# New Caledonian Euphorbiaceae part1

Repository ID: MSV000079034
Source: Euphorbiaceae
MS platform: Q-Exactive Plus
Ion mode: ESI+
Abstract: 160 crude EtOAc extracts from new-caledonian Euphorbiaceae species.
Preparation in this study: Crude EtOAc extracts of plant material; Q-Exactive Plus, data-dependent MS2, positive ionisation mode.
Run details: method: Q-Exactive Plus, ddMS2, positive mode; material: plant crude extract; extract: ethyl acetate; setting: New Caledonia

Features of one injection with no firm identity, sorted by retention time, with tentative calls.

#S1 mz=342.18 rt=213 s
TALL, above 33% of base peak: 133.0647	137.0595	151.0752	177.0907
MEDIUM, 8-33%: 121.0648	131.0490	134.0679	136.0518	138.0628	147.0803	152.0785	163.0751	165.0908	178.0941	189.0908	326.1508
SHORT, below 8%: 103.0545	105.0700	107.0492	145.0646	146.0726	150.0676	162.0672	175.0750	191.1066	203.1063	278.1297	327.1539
Tentative composition C21H25O4+. What was isolated is the M+1 isotope of that ion.

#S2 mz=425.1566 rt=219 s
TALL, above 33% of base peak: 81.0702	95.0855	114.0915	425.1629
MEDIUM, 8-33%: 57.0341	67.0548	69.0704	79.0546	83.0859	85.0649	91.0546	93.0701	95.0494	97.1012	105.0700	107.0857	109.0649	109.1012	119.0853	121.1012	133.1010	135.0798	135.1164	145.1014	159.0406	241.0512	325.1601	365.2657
Fragments with one fitting formula: 119.0853 C9H11+, 109.1012 C8H13+, 107.0857 C8H11+, 105.0700 C8H9+, 97.1012 C7H13+, 95.0855 C7H11+, 93.0701 C7H9+, 91.0546 C7H7+, 83.0859 C6H11+, 81.0702 C6H9+, 79.0546 C6H7+, 69.0704 C5H9+, 67.0548 C5H7+, 57.0341 C3H5O+.

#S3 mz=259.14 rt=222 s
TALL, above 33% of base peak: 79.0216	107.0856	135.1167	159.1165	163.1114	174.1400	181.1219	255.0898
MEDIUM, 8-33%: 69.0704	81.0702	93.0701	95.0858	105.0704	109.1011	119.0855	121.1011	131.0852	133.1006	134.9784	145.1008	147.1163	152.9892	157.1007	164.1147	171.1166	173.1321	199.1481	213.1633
Fragments with one fitting formula: 119.0855 C9H11+, 109.1011 C8H13+, 107.0856 C8H11+, 95.0858 C7H11+, 93.0701 C7H9+.

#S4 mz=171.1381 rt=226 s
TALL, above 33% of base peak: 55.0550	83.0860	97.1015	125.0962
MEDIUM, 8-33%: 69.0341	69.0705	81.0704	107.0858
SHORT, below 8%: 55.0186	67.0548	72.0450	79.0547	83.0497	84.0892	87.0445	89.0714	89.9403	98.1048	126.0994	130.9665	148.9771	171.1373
Fragments with one fitting formula: 97.1015 C7H13+, 83.0860 C6H11+, 81.0704 C6H9+, 69.0705 C5H9+, 69.0341 C4H5O+, 67.0548 C5H7+, 55.0550 C4H7+.

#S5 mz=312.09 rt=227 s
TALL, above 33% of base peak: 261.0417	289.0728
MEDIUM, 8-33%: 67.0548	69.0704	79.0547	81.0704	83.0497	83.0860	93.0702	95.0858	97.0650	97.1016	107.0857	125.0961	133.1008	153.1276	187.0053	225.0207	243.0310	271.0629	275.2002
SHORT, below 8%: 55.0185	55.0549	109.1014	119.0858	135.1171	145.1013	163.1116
Fragments with one fitting formula: 119.0858 C9H11+, 109.1014 C8H13+, 107.0857 C8H11+, 97.1016 C7H13+, 95.0858 C7H11+, 93.0702 C7H9+, 83.0860 C6H11+, 83.0497 C5H7O+, 81.0704 C6H9+, 79.0547 C6H7+, 69.0704 C5H9+, 67.0548 C5H7+, 55.0549 C4H7+, 55.0185 C3H3O+.

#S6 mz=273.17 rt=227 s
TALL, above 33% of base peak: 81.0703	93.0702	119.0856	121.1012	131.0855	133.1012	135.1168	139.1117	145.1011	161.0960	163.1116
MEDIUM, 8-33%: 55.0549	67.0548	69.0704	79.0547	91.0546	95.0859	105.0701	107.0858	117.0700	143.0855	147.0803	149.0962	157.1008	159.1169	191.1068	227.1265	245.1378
Fragments with one fitting formula: 107.0858 C8H11+, 95.0859 C7H11+, 93.0702 C7H9+, 81.0703 C6H9+, 79.0547 C6H7+, 69.0704 C5H9+, 67.0548 C5H7+, 55.0549 C4H7+.

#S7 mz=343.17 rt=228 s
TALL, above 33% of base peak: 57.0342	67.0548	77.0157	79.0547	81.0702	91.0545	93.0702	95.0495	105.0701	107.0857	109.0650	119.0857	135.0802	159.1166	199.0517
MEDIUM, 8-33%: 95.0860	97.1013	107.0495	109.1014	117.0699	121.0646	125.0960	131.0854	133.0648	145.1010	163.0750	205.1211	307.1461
Fragments with one fitting formula: 119.0857 C9H11+, 117.0699 C9H9+, 109.1014 C8H13+, 107.0857 C8H11+, 107.0495 C7H7O+, 105.0701 C8H9+, 97.1013 C7H13+, 95.0860 C7H11+, 95.0495 C6H7O+, 93.0702 C7H9+, 91.0545 C7H7+, 81.0702 C6H9+, 79.0547 C6H7+, 67.0548 C5H7+, 57.0342 C3H5O+. Often a marker: 91.0545 (benzyl or tropylium); isomers are possible.

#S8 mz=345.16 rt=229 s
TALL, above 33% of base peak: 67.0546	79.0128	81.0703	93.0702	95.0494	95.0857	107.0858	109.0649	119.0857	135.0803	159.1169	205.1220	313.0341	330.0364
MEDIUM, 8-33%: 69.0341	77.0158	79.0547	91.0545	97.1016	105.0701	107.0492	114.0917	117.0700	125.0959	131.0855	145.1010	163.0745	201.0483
Fragments with one fitting formula: 119.0857 C9H11+, 117.0700 C9H9+, 107.0858 C8H11+, 105.0701 C8H9+, 97.1016 C7H13+, 95.0857 C7H11+, 93.0702 C7H9+, 91.0545 C7H7+, 81.0703 C6H9+, 79.0547 C6H7+, 69.0341 C4H5O+, 67.0546 C5H7+. Often a marker: 91.0545 (benzyl or tropylium); isomers are possible.

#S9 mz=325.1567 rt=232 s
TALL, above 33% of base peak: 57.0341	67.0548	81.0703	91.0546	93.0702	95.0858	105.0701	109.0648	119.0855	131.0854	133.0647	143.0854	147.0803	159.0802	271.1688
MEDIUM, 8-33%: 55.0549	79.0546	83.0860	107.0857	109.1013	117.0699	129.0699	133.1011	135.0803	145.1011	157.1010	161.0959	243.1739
Fragments with one fitting formula: 157.1010 C12H13+, 143.0854 C11H11+, 129.0699 C10H9+, 119.0855 C9H11+, 117.0699 C9H9+, 109.1013 C8H13+, 107.0857 C8H11+, 105.0701 C8H9+, 95.0858 C7H11+, 93.0702 C7H9+, 91.0546 C7H7+, 83.0860 C6H11+, 81.0703 C6H9+, 79.0546 C6H7+, 67.0548 C5H7+, 57.0341 C3H5O+, 55.0549 C4H7+. Often a marker: 91.0546 (benzyl or tropylium); isomers are possible.

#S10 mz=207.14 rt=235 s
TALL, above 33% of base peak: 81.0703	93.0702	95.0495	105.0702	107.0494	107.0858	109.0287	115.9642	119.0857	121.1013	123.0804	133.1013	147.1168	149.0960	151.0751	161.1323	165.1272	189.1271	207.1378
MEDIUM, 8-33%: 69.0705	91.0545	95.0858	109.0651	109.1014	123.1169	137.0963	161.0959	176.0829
Fragments with one fitting formula: 119.0857 C9H11+, 109.1014 C8H13+, 109.0651 C7H9O+, 107.0858 C8H11+, 105.0702 C8H9+, 95.0858 C7H11+, 95.0495 C6H7O+, 93.0702 C7H9+, 91.0545 C7H7+, 81.0703 C6H9+, 69.0705 C5H9+. Often a marker: 91.0545 (benzyl or tropylium); isomers are possible.

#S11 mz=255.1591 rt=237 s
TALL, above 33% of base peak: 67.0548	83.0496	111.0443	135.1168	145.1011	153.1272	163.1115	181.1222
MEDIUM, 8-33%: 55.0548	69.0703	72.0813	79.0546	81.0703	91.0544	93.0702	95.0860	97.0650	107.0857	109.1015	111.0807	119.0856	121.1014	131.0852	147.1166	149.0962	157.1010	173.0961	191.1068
Fragments with one fitting formula: 119.0856 C9H11+, 109.1015 C8H13+, 107.0857 C8H11+, 95.0860 C7H11+, 93.0702 C7H9+, 91.0544 C7H7+, 83.0496 C5H7O+, 81.0703 C6H9+, 79.0546 C6H7+, 72.0813 C4H10N+, 69.0703 C5H9+, 67.0548 C5H7+, 55.0548 C4H7+.

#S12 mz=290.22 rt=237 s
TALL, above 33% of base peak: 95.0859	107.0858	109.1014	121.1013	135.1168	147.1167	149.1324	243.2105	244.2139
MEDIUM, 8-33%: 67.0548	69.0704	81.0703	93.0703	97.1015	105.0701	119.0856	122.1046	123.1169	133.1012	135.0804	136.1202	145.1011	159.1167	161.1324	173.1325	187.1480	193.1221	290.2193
Tentative composition C19H29O2+. What was isolated is the M+1 isotope of that ion.

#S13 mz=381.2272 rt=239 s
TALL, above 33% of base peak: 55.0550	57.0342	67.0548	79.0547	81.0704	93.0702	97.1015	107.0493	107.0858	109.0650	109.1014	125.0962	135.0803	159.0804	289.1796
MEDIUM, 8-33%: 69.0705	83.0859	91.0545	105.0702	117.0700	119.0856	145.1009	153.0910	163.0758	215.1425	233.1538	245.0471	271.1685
Fragments with one fitting formula: 119.0856 C9H11+, 117.0700 C9H9+, 109.1014 C8H13+, 107.0858 C8H11+, 105.0702 C8H9+, 97.1015 C7H13+, 93.0702 C7H9+, 91.0545 C7H7+, 83.0859 C6H11+, 81.0704 C6H9+, 79.0547 C6H7+, 69.0705 C5H9+, 67.0548 C5H7+, 57.0342 C3H5O+, 55.0550 C4H7+. Often a marker: 91.0545 (benzyl or tropylium); isomers are possible.

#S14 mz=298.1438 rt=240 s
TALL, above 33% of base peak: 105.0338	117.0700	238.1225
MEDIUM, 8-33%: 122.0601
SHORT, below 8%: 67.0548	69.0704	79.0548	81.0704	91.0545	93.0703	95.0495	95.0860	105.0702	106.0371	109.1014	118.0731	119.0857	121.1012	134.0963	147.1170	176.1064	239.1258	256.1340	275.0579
Fragments with one fitting formula: 134.0963 C9H12N+, 117.0700 C9H9+, 95.0860 C7H11+, 91.0545 C7H7+, 81.0704 C6H9+, 79.0548 C6H7+.

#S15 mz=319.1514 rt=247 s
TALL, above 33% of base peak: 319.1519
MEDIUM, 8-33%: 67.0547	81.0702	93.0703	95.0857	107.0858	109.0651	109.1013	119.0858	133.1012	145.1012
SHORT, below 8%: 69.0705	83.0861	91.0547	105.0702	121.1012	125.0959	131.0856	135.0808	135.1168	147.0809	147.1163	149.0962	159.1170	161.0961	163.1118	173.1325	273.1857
Fragments with one fitting formula: 173.1325 C13H17+, 119.0858 C9H11+, 109.1013 C8H13+, 107.0858 C8H11+, 105.0702 C8H9+, 95.0857 C7H11+, 93.0703 C7H9+, 91.0547 C7H7+, 83.0861 C6H11+, 81.0702 C6H9+, 69.0705 C5H9+, 67.0547 C5H7+. Often a marker: 91.0547 (benzyl or tropylium); isomers are possible.

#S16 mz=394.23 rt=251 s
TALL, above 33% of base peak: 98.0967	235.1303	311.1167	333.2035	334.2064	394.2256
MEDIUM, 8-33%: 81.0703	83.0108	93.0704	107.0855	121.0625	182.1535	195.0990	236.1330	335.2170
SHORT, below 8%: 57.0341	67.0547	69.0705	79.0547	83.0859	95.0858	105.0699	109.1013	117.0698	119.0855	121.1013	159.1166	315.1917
Fragments with one fitting formula: 109.1013 C8H13+, 107.0855 C8H11+, 98.0967 C6H12N+, 95.0858 C7H11+, 93.0704 C7H9+, 81.0703 C6H9+, 79.0547 C6H7+, 67.0547 C5H7+.

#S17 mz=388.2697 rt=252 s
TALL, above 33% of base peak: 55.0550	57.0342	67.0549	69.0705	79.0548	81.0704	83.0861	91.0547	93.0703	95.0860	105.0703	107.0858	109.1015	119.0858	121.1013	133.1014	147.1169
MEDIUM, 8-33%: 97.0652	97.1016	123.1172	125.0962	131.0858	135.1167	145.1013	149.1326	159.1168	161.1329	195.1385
Fragments with one fitting formula: 161.1329 C12H17+, 149.1326 C11H17+, 119.0858 C9H11+, 109.1015 C8H13+, 107.0858 C8H11+, 105.0703 C8H9+, 97.1016 C7H13+, 97.0652 C6H9O+, 95.0860 C7H11+, 93.0703 C7H9+, 91.0547 C7H7+, 83.0861 C6H11+, 81.0704 C6H9+, 79.0548 C6H7+, 69.0705 C5H9+, 67.0549 C5H7+, 57.0342 C3H5O+, 55.0550 C4H7+. Often a marker: 91.0547 (benzyl or tropylium); isomers are possible.

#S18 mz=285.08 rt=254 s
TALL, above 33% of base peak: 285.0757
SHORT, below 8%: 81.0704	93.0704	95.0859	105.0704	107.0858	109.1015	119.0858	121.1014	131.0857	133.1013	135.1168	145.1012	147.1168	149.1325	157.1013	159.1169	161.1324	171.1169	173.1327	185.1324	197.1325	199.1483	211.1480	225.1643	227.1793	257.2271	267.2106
Fragments with one fitting formula: 161.1324 C12H17+, 157.1013 C12H13+, 149.1325 C11H17+, 119.0858 C9H11+, 109.1015 C8H13+, 107.0858 C8H11+, 105.0704 C8H9+, 95.0859 C7H11+, 93.0704 C7H9+, 81.0704 C6H9+.

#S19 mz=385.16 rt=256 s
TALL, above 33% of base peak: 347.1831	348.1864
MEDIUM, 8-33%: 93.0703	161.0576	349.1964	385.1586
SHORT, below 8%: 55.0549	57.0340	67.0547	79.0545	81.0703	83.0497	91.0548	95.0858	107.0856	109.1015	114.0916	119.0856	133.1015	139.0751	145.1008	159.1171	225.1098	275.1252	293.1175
Fragments with one fitting formula: 119.0856 C9H11+, 109.1015 C8H13+, 107.0856 C8H11+, 93.0703 C7H9+, 81.0703 C6H9+, 67.0547 C5H7+, 57.0340 C3H5O+.
